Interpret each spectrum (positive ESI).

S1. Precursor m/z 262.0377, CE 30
216.0323 100 C8H10NO4S+ (CH2O2 lost)
136.0757 83 C8H10NO+ tyrosine immonium
243.0433 25
85.0288 24 C4H5O2+
88.0398 7 C3H6NO2+
165.0544 7 C9H9O3+ (H3NO3S lost)
70.0658 6 C4H8N+
174.0217 6 C6H8NO3S+ (C3H4O3 lost)
145.0494 5 C6H9O4+
86.0611 4
Interpretation: Likely tyrosine O-sulfate, NC(Cc1ccc(OS(=O)(=O)O)cc1)C(=O)O (C9H11NO6S, [M+H]+). Confidence 0.71. Observed at 4.3 min.
Ranked candidates for C9H11NO6S [M+H]+: tyrosine O-sulfate, NC(Cc1ccc(OS(=O)(=O)O)cc1)C(=O)O (0.71) | N-sulfotyrosine, O=C(O)C(Cc1ccc(O)cc1)NS(=O)(=O)O (0.04) | something else (0.25)

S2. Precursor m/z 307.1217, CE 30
164.0818 100 C8H10N3O+
144.0476 36 C6H10NOS+
122.0717 23 C6H8N3+
272.1133 10
244.1169 7
290.1225 3
Interpretation: C14H19N4O2S+; most likely C14H19N4O2S as [M]+. No structure assigned. This scan alone may not settle the call. Confidence 0.78. Observed at 4.5 min.
Ranked candidates for C14H19N4O2S [M]+: CC(=O)Nc1nc(C)ncc1C[n+]1csc(CCO)c1C (in silico) (0.14) | something else (0.86)

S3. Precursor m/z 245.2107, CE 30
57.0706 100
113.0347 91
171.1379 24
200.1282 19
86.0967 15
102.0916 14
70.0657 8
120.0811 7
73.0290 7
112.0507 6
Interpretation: By mass alone: 171.1379 C10H19O2+, 73.0290 C3H5O2+. Formula: undetermined. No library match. Observed at 4.6 min.

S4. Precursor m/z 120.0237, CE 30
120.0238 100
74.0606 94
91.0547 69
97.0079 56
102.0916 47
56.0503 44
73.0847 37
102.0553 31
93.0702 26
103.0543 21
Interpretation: Formula: undetermined. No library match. The spectrum may be mixed. Observed at 4.5 min.

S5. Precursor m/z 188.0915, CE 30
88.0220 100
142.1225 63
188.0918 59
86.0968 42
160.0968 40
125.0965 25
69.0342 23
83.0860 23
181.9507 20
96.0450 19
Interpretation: C8H14NO4+; most likely C8H13NO4 as [M+H]+. No structure assigned. Observed at 4.1 min.

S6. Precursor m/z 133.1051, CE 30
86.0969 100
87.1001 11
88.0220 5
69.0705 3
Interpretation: C6H14NO2+; most likely C6H13NO2 as [M+H]+. No structure assigned. The selected precursor is its M+1 isotope peak. Confidence 0.74. The spectrum may be mixed. Observed at 4.4 min.

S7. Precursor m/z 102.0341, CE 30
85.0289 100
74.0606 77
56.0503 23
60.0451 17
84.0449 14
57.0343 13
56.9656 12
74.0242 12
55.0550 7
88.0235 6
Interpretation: Formula: undetermined. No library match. The spectrum may be mixed. Observed at 4.1 min.

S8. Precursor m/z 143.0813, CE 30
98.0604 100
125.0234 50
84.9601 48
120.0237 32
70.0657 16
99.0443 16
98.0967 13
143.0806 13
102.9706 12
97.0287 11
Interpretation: C6H11N2O2+; most likely C6H10N2O2 as [M+H]+. No structure assigned. The spectrum may be mixed. Observed at 4.6 min.

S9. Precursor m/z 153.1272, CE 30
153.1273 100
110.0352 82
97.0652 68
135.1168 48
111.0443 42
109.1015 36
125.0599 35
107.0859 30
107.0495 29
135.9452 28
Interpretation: Ion formula C10H17O+; adduct and structure open. The spectrum may be mixed. Observed at 4.8 min.

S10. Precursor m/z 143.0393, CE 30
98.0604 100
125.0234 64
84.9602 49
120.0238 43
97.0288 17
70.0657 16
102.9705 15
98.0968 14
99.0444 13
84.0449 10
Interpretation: By mass alone: 98.0604 C5H8NO+, 84.0449 C4H6NO+, 70.0657 C4H8N+. Often a marker: 70.0657 (proline immonium); isomers are possible. Formula: undetermined. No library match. The spectrum may be mixed. Observed at 4.7 min.

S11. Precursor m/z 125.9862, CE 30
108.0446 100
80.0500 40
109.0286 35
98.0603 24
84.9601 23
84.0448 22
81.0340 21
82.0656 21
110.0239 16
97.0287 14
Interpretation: Formula: undetermined. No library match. The spectrum may be mixed. Observed at 4.6 min.

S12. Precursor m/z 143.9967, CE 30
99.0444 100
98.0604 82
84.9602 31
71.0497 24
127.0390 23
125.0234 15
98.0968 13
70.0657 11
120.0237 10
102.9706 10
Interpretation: Formula: undetermined. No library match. The spectrum may be mixed. Observed at 4.5 min.

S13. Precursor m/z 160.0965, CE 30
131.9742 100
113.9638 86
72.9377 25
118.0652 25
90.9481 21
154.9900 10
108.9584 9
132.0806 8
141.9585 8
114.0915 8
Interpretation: Ion formula probably C7H14NO3+. Much of the strong signal is not assigned to this ion. The spectrum may be mixed. Observed at 4.6 min.

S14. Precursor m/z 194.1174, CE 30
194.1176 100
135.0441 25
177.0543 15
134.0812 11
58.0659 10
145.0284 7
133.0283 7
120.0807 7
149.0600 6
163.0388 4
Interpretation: Ion formula probably C11H16NO2+. Observed at 4.1 min.

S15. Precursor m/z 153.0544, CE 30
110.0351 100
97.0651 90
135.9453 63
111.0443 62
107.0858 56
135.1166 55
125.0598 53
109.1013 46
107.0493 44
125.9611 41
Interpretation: C8H9O3+; most likely C8H8O3 as [M+H]+. No structure assigned. The spectrum may be mixed. Observed at 4.5 min.

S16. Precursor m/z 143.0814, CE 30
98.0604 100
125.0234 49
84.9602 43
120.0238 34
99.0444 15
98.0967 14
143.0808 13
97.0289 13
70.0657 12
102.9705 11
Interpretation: C6H11N2O2+; most likely C6H10N2O2 as [M+H]+. No structure assigned. The spectrum may be mixed. Observed at 4.1 min.

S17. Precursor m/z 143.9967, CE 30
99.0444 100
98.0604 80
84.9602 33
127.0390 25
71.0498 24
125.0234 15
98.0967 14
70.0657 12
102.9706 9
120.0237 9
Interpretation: Formula: undetermined. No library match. The spectrum may be mixed. Observed at 4.1 min.

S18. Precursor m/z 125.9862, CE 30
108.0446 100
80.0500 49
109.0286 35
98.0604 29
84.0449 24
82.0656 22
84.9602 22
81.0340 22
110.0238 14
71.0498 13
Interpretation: Formula: undetermined. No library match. The spectrum may be mixed. Observed at 4.1 min.

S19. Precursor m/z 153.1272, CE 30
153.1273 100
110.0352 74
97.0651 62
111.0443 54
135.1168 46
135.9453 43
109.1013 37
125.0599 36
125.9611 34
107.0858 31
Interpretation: Ion formula C10H17O+; adduct and structure open. The spectrum may be mixed. Observed at 4.0 min.

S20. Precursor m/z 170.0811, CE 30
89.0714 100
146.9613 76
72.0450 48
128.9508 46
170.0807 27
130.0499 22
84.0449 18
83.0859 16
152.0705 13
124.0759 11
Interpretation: Ion formula probably C8H12NO3+. Another ion of the same compound would help confirm this. The spectrum may be mixed. Observed at 4.5 min.

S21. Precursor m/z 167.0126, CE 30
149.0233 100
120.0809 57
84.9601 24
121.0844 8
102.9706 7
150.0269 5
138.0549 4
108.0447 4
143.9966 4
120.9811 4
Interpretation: Formula: undetermined. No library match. The spectrum may be mixed. Observed at 4.5 min.

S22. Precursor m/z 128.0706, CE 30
128.0706 100 precursor
82.0656 69 C5H8N+ (CH2O2 lost)
100.0760 25 C5H10NO+ (CO lost)
84.0448 24 C4H6NO+ (C2H4O lost)
69.0705 22 C5H9+ (CHNO2 lost)
83.0608 17
109.0286 17
110.0602 16 C6H8NO+ (H2O lost)
57.0455 16
55.0550 13 C4H7+ (C2H3NO2 lost)
Interpretation: Ion formula probably C6H10NO2+. Confidence 0.81. Observed at 4.7 min.

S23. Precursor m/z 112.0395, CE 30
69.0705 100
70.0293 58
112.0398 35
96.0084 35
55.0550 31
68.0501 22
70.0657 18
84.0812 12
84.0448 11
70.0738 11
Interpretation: C5H6NO2+; most likely C5H5NO2 as [M+H]+. No structure assigned. The spectrum may be mixed. Observed at 4.5 min.

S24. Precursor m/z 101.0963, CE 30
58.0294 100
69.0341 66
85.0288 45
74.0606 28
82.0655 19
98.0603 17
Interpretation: Formula: undetermined. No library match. The spectrum may be mixed. Observed at 4.8 min.

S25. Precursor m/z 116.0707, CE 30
70.0657 100 C4H8N+ pyrrolinium (proline/pyrrolidine immonium)
116.0707 35 precursor
72.0450 12 C3H6NO+ (C2H4O lost)
56.9655 7
87.0444 6 C4H7O2+ (CH3N lost)
69.0705 5
98.9844 5
59.0499 5 C3H7O+ (C2H3NO lost)
70.0293 3
71.0497 3
Interpretation: Likely Proline, O=C(O)C1CCCN1 (C5H9NO2, [M+H]+). Class: Carboxylic acids and derivatives. Confidence 0.81. Observed at 4.8 min.
Ranked candidates for C5H9NO2 [M+H]+: Proline, O=C(O)C1CCCN1 (0.81) | something else (0.19)

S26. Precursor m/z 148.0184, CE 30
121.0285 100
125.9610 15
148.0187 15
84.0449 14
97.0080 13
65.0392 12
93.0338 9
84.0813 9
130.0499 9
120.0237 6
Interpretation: By mass alone: 84.0449 C4H6NO+, 65.0392 C5H5+. Formula: undetermined. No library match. The spectrum may be mixed. Observed at 4.4 min.

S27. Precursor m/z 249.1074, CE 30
231.0976 100 C9H15N2O5+ (H2O lost)
72.0450 27 C3H6NO+
161.0962 12
160.0605 10 C6H10NO4+ (C3H7NO2 lost)
98.0605 10 C5H8NO+
186.0759 10 C8H12NO4+ (CH5NO2 lost)
158.0812 9 C7H12NO3+ (C2H5NO3 lost)
232.1006 9
190.0709 5 C7H12NO5+ (C2H5NO lost)
189.0907 5
Interpretation: C9H17N2O6+; most likely C9H16N2O6 as [M+H]+. No structure assigned. Confidence 0.85. Observed at 4.2 min.

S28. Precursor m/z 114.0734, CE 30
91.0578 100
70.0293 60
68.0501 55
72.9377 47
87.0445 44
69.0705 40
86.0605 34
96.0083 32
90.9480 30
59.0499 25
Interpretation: Formula: undetermined. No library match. The spectrum may be mixed. Observed at 4.6 min.

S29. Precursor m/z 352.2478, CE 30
74.0970 100 C4H12N+
160.0757 4 C10H10NO+
121.1628 4
199.9807 3
74.0482 3
Interpretation: Ion formula probably C20H34NO4+. Confidence 0.83. Observed at 4.3 min.

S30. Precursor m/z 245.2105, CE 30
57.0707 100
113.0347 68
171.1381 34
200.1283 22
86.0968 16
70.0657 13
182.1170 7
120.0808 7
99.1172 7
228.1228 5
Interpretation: By mass alone: 171.1381 C10H19O2+, 99.1172 C7H15+. Formula: undetermined. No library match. Observed at 4.2 min.

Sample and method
Species: Mus musculus
Mass spectrometer: Thermo Q Exactive Orbitrap
Method: positive mode
Strain: C57BL/6
Treatment: unilateral ischemia-reperfusion (UIR)
Material: kidney
Time: day 21 after surgery
Sample metadata: chromatography: Reversed phase; ACQUITY UPLC® HSS T3 column
Title: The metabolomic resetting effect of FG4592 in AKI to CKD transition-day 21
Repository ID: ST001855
